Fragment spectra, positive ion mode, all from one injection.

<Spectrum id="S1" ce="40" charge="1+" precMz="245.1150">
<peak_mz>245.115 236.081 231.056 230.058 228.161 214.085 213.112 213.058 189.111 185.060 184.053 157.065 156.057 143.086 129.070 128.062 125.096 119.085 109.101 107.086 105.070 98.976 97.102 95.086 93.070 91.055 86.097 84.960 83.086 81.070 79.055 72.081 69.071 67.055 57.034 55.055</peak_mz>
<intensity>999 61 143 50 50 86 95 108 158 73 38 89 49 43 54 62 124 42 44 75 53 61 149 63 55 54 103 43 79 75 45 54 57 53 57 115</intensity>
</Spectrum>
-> By mass alone: 125.096 C8H13O+, 119.085 C9H11+, 109.101 C8H13+, 107.086 C8H11+, 105.070 C8H9+, 97.102 C7H13+, 95.086 C7H11+, 93.070 C7H9+, 91.055 C7H7+, 86.097 C5H12N+, 83.086 C6H11+, 81.070 C6H9+, 79.055 C6H7+, 72.081 C4H10N+, 69.071 C5H9+, 67.055 C5H7+, 57.034 C3H5O+, 55.055 C4H7+. Formula: undetermined. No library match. RT = 5.6 min

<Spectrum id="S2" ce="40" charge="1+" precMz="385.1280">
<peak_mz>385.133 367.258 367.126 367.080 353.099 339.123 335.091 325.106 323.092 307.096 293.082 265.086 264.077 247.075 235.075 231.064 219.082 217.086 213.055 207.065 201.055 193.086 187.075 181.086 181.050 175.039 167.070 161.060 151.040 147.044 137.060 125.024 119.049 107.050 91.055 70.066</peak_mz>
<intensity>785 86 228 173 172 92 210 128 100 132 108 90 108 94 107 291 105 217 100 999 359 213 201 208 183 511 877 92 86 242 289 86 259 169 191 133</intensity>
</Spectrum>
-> By mass alone: 125.024 C6H5O3+, 107.050 C7H7O+, 91.055 C7H7+, 70.066 C4H8N+. Formula: undetermined. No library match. The spectrum may be mixed. RT = 5.6 min

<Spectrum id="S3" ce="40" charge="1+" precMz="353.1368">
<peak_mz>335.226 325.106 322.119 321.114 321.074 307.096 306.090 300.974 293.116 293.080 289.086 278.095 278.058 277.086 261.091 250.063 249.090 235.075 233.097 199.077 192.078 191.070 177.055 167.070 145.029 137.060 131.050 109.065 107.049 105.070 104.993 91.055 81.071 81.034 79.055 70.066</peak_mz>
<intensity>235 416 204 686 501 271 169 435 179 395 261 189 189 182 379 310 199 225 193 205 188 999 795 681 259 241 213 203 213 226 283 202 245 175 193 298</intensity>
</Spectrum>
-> Losses from the precursor: C2H4 to 325.106. By mass alone: 109.065 C7H9O+, 107.049 C7H7O+, 105.070 C8H9+, 91.055 C7H7+, 81.071 C6H9+, 81.034 C5H5O+, 79.055 C6H7+, 70.066 C4H8N+. Formula: undetermined. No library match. The spectrum may be mixed. RT = 5.6 min

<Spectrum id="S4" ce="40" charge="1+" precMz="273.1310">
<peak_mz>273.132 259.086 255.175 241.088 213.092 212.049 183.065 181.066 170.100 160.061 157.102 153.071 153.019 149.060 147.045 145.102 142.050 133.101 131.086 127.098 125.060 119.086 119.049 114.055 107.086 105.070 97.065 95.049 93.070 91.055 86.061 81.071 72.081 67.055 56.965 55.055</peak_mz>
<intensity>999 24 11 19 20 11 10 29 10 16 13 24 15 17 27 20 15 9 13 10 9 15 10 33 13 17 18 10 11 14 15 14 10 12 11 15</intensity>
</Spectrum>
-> By mass alone: 157.102 C12H13+, 153.071 C12H9+, 145.102 C11H13+, 133.101 C10H13+, 131.086 C10H11+, 127.098 C5H11N4+, 119.086 C9H11+, 114.055 C5H8NO2+, 107.086 C8H11+, 105.070 C8H9+, 97.065 C6H9O+, 95.049 C6H7O+, 93.070 C7H9+, 91.055 C7H7+, 86.061 C4H8NO+, 81.071 C6H9+, 72.081 C4H10N+, 67.055 C5H7+. Formula: undetermined. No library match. RT = 5.6 min

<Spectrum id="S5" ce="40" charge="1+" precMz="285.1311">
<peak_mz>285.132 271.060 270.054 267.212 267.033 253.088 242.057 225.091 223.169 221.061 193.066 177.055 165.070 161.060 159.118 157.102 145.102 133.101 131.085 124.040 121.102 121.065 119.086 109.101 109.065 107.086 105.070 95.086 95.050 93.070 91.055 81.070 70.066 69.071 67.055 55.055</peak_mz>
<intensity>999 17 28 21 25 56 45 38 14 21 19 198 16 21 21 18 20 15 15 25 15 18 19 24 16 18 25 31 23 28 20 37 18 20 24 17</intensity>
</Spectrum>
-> Tentative composition C12H22NaO6+. Another ion of the same compound would help confirm this. RT = 5.6 min

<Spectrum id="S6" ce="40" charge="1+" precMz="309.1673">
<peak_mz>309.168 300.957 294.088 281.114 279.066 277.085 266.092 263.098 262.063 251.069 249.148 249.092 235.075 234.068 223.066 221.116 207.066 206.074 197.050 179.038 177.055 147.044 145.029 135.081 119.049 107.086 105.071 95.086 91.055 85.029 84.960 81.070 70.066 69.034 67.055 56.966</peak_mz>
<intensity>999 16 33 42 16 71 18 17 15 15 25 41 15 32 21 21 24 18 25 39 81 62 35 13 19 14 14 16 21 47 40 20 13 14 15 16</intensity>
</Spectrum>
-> Losses from the precursor: C2H4O2 to 249.148. By mass alone: 107.086 C8H11+, 105.071 C8H9+, 95.086 C7H11+, 91.055 C7H7+, 85.029 C4H5O2+, 81.070 C6H9+, 70.066 C4H8N+, 69.034 C4H5O+. Formula: undetermined. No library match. The spectrum may be mixed. RT = 5.6 min

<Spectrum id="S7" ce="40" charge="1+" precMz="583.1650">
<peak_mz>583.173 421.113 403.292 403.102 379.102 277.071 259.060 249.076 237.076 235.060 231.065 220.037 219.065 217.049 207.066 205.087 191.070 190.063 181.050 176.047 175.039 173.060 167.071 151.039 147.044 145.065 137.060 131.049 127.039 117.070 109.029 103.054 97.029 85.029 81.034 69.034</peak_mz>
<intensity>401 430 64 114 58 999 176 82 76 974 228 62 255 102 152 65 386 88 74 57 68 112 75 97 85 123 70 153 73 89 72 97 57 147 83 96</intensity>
<ion>"precursor" "C20H21O10+ loss of C6H10O5" "" "C20H19O9+ loss of C6H12O6" "C18H19O9+" "C14H13O6+" "C14H11O5+" "" "C12H13O5+" "C12H11O5+" "C13H11O4+" "" "C12H11O4+" "C12H9O4+" "C11H11O4+" "C12H13O3+" "C11H11O3+" "" "C9H9O4+" "" "C10H7O3+" "C11H9O2+" "C9H11O3+" "C8H7O3+" "C9H7O2+" "C10H9O+" "C8H9O2+" "C9H7O+" "C6H7O3+" "C9H9+" "C6H5O2+" "C8H7+" "C5H5O2+" "C4H5O2+" "C5H5O+" "C4H5O+"</ion>
</Spectrum>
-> Tentative composition C26H31O15+. Confidence 0.63. RT = 5.6 min

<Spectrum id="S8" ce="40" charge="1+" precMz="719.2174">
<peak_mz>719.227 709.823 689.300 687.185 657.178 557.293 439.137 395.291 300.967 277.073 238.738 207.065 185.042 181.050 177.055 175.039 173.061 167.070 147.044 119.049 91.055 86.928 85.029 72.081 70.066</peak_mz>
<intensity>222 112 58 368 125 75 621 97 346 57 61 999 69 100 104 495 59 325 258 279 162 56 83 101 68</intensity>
<ion>"precursor" "" "" "" "" "" "" "" "C6H5O14+" "" "" "C11H11O4+" "" "C9H9O4+" "C10H9O3+" "C10H7O3+" "C11H9O2+" "C9H11O3+" "C9H7O2+" "C8H7O+" "C7H7+" "" "C4H5O2+" "" ""</ion>
</Spectrum>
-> Tentative composition C34H39O17+. Another ion of the same compound would help confirm this. Confidence 0.74. RT = 5.6 min

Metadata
Source: Triticum aestivum
Acquired on: Thermo Q Exactive HF-X Orbitrap
Extract: 80% methanol
Material: grain
Strain: Zhoumai 22
Method: positive polarity, C18
Run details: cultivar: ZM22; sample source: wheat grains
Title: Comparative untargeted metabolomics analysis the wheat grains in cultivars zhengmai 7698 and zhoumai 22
